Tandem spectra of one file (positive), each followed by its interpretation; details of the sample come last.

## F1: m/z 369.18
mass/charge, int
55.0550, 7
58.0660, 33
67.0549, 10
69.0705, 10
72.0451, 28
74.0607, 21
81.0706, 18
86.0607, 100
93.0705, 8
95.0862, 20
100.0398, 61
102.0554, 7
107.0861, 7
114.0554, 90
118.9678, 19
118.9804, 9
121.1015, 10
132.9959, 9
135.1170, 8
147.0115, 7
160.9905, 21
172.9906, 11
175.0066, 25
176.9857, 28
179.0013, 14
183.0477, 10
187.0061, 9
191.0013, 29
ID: By mass alone: 114.0554 C5H8NO2+, 107.0861 C8H11+, 102.0554 C4H8NO2+, 100.0398 C4H6NO2+, 95.0862 C7H11+, 93.0705 C7H9+, 86.0607 C4H8NO+, 81.0706 C6H9+, 74.0607 C3H8NO+, 72.0451 C3H6NO+, 69.0705 C5H9+, 67.0549 C5H7+, 58.0660 C3H8N+, 55.0550 C4H7+. Elutes at 7.1 min.

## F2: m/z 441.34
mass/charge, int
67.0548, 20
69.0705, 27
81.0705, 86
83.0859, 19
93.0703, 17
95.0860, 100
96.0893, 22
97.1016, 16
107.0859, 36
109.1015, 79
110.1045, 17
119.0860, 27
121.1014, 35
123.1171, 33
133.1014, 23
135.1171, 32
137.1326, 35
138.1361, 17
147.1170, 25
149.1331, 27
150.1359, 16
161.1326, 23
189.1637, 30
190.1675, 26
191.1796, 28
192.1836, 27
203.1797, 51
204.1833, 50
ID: By mass alone: 161.1326 C12H17+, 149.1331 C11H17+, 137.1326 C10H17+, 119.0860 C9H11+, 109.1015 C8H13+, 107.0859 C8H11+, 97.1016 C7H13+, 95.0860 C7H11+, 93.0703 C7H9+, 83.0859 C6H11+, 81.0705 C6H9+, 69.0705 C5H9+, 67.0548 C5H7+. Elutes at 7.1 min.

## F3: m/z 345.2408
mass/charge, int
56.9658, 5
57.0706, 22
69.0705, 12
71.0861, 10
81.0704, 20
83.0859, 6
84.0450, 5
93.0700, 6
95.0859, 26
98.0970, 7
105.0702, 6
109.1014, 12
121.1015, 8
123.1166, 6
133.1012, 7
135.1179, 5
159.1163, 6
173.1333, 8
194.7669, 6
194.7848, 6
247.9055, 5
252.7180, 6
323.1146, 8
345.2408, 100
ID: By mass alone: 109.1014 C8H13+, 105.0702 C8H9+, 98.0970 C6H12N+, 95.0859 C7H11+, 93.0700 C7H9+, 84.0450 C4H6NO+, 83.0859 C6H11+, 81.0704 C6H9+, 71.0861 C5H11+, 69.0705 C5H9+, 57.0706 C4H9+. Often a marker: 84.0450 (glutamate or glutamine fragment); isomers are possible. Elutes at 7.1 min.

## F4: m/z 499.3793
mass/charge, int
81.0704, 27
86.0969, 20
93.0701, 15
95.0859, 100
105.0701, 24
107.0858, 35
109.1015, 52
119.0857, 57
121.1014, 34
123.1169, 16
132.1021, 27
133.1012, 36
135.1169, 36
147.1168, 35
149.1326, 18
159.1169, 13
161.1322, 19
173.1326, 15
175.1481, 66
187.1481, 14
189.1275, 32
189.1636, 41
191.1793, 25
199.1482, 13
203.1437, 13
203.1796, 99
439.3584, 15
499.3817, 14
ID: By mass alone: 173.1326 C13H17+, 161.1322 C12H17+, 149.1326 C11H17+, 119.0857 C9H11+, 109.1015 C8H13+, 107.0858 C8H11+, 105.0701 C8H9+, 95.0859 C7H11+, 93.0701 C7H9+, 86.0969 C5H12N+, 81.0704 C6H9+. Often a marker: 86.0969 (leucine or isoleucine immonium); isomers are possible. Elutes at 7.1 min.

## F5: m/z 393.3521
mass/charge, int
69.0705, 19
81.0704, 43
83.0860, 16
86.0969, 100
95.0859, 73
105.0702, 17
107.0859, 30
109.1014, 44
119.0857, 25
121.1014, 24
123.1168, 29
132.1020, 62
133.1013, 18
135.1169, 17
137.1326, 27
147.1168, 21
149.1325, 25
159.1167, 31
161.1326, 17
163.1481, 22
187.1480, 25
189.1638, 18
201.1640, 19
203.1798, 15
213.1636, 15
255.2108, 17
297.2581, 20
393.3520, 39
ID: By mass alone: 163.1481 C12H19+, 161.1326 C12H17+, 149.1325 C11H17+, 137.1326 C10H17+, 119.0857 C9H11+, 109.1014 C8H13+, 107.0859 C8H11+, 105.0702 C8H9+, 95.0859 C7H11+, 86.0969 C5H12N+, 83.0860 C6H11+, 81.0704 C6H9+, 69.0705 C5H9+. Often a marker: 86.0969 (leucine or isoleucine immonium); isomers are possible. Elutes at 7.1 min.

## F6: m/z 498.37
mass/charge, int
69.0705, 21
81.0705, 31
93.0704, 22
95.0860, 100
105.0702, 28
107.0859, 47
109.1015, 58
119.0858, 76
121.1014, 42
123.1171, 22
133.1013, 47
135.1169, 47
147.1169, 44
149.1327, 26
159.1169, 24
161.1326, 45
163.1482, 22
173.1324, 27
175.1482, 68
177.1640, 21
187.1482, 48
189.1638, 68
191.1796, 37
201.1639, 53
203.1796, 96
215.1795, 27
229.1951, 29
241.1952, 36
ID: By mass alone: 173.1324 C13H17+, 163.1482 C12H19+, 161.1326 C12H17+, 149.1327 C11H17+, 119.0858 C9H11+, 109.1015 C8H13+, 107.0859 C8H11+, 105.0702 C8H9+, 95.0860 C7H11+, 93.0704 C7H9+, 81.0705 C6H9+, 69.0705 C5H9+. Elutes at 7.1 min.

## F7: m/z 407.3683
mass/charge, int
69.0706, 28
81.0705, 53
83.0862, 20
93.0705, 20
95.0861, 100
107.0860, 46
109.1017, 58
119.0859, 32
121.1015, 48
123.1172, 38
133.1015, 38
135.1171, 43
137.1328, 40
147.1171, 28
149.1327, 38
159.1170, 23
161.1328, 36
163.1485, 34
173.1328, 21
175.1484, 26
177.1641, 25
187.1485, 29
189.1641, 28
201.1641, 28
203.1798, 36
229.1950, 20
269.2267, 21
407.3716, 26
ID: By mass alone: 173.1328 C13H17+, 163.1485 C12H19+, 161.1328 C12H17+, 149.1327 C11H17+, 137.1328 C10H17+, 119.0859 C9H11+, 109.1017 C8H13+, 107.0860 C8H11+, 95.0861 C7H11+, 93.0705 C7H9+, 83.0862 C6H11+, 81.0705 C6H9+, 69.0706 C5H9+. Elutes at 7.1 min.

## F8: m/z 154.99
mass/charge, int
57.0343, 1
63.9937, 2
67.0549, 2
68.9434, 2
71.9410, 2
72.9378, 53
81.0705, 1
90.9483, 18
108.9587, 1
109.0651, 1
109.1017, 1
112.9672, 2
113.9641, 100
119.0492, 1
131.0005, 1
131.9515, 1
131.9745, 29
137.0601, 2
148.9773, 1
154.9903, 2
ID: Reads as inorganic or metal-containing ion. Estimated probability 0.80. Elutes at 7.1 min.

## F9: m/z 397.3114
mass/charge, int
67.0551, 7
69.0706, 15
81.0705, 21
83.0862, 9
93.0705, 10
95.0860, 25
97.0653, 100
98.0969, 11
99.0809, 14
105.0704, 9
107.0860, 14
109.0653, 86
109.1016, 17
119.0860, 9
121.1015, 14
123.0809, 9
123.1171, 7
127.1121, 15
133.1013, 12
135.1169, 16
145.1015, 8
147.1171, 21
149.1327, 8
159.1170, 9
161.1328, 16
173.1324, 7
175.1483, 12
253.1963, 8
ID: By mass alone: 173.1324 C13H17+, 161.1328 C12H17+, 149.1327 C11H17+, 127.1121 C8H15O+, 123.0809 C8H11O+, 119.0860 C9H11+, 109.1016 C8H13+, 109.0653 C7H9O+, 107.0860 C8H11+, 105.0704 C8H9+, 99.0809 C6H11O+, 98.0969 C6H12N+, 97.0653 C6H9O+, 95.0860 C7H11+, 93.0705 C7H9+, 83.0862 C6H11+, 81.0705 C6H9+, 69.0706 C5H9+, 67.0551 C5H7+. Elutes at 7.2 min.

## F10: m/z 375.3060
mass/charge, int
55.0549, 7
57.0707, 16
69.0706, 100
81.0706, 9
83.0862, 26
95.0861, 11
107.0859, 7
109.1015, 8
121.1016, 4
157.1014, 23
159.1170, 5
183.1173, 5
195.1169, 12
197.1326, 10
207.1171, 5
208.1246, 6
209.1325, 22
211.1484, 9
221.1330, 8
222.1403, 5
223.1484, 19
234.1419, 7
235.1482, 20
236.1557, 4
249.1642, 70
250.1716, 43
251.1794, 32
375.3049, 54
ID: By mass alone: 157.1014 C12H13+, 109.1015 C8H13+, 107.0859 C8H11+, 95.0861 C7H11+, 83.0862 C6H11+, 81.0706 C6H9+, 69.0706 C5H9+, 57.0707 C4H9+, 55.0549 C4H7+. Elutes at 7.2 min.

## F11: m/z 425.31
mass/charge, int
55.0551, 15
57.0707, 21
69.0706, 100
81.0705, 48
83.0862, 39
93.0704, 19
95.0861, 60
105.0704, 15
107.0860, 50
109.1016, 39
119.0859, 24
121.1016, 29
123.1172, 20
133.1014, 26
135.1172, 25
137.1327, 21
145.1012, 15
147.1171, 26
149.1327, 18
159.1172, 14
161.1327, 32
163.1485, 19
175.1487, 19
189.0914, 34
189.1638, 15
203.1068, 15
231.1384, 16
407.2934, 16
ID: By mass alone: 163.1485 C12H19+, 161.1327 C12H17+, 149.1327 C11H17+, 137.1327 C10H17+, 119.0859 C9H11+, 109.1016 C8H13+, 107.0860 C8H11+, 105.0704 C8H9+, 95.0861 C7H11+, 93.0704 C7H9+, 83.0862 C6H11+, 81.0705 C6H9+, 69.0706 C5H9+, 57.0707 C4H9+, 55.0551 C4H7+. Elutes at 7.2 min.

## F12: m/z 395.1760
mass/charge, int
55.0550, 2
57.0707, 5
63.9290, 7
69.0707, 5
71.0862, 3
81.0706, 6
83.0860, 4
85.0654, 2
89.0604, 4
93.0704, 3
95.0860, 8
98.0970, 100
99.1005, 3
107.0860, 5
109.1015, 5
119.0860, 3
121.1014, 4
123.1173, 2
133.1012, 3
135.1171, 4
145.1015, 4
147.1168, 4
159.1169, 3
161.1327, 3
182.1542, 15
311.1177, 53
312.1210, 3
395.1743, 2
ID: By mass alone: 109.1015 C8H13+, 98.0970 C6H12N+, 95.0860 C7H11+, 81.0706 C6H9+. Elutes at 7.2 min.

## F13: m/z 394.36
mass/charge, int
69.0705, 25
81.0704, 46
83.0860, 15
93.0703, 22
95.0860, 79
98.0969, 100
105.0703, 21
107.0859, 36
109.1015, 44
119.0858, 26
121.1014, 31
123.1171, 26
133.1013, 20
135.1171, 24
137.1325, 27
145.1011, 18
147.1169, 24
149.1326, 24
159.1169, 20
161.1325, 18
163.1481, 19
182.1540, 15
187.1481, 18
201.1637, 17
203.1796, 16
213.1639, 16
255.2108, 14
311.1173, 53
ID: By mass alone: 163.1481 C12H19+, 161.1325 C12H17+, 149.1326 C11H17+, 137.1325 C10H17+, 119.0858 C9H11+, 109.1015 C8H13+, 107.0859 C8H11+, 105.0703 C8H9+, 98.0969 C6H12N+, 95.0860 C7H11+, 93.0703 C7H9+, 83.0860 C6H11+, 81.0704 C6H9+, 69.0705 C5H9+. Elutes at 7.2 min.

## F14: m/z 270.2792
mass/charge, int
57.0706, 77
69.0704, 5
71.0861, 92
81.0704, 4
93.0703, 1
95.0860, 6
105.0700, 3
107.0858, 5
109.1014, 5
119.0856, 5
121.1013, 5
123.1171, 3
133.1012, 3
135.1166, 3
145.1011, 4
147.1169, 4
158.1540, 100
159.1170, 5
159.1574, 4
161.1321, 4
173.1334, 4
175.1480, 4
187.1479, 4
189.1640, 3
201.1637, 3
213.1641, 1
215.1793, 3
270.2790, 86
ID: By mass alone: 71.0861 C5H11+, 69.0704 C5H9+, 57.0706 C4H9+. Elutes at 7.2 min.

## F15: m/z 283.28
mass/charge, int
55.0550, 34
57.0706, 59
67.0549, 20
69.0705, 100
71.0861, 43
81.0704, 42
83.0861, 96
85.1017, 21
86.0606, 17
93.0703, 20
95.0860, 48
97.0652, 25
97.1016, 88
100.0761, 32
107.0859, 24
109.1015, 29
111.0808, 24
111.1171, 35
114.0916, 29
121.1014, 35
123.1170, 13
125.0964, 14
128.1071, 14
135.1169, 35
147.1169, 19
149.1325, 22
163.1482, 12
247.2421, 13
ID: By mass alone: 83.0861 C6H11+, 81.0704 C6H9+, 71.0861 C5H11+, 69.0705 C5H9+, 67.0549 C5H7+, 57.0706 C4H9+, 55.0550 C4H7+. Elutes at 7.3 min.

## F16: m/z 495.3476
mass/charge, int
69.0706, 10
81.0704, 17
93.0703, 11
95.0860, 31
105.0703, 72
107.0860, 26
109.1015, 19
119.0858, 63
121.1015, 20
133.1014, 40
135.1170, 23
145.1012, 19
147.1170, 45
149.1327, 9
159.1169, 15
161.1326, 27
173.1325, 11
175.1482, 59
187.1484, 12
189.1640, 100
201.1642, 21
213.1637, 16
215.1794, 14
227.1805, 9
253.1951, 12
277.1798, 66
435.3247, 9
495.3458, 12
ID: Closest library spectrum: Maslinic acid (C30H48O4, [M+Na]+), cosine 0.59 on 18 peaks; too weak to name it. By mass alone: 173.1325 C13H17+, 161.1326 C12H17+, 149.1327 C11H17+, 119.0858 C9H11+, 109.1015 C8H13+, 107.0860 C8H11+, 105.0703 C8H9+, 95.0860 C7H11+, 93.0703 C7H9+, 81.0704 C6H9+, 69.0706 C5H9+. Elutes at 7.3 min.

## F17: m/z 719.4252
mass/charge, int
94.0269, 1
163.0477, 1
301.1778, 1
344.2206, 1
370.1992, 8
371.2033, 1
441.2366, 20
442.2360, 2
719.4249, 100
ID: No confident match or formula. Elutes at 7.3 min.

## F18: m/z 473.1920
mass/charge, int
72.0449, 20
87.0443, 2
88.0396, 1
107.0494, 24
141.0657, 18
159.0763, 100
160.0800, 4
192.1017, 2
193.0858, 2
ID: By mass alone: 159.0763 C6H11N2O3+, 141.0657 C6H9N2O2+, 107.0494 C7H7O+, 72.0449 C3H6NO+. Elutes at 7.3 min.

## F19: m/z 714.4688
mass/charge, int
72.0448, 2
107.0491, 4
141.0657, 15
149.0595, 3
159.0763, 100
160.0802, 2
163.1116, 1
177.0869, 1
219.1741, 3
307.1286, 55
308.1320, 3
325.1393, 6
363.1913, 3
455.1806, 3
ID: By mass alone: 159.0763 C6H11N2O3+, 141.0657 C6H9N2O2+. Elutes at 7.3 min.

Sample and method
Source: Euphorbiaceae
Instrument: Q-Exactive Plus
Preparation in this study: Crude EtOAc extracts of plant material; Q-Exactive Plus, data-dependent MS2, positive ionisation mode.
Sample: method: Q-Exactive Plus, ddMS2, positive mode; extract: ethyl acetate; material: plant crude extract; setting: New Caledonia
Dataset: New Caledonian Euphorbiaceae part1
Accession: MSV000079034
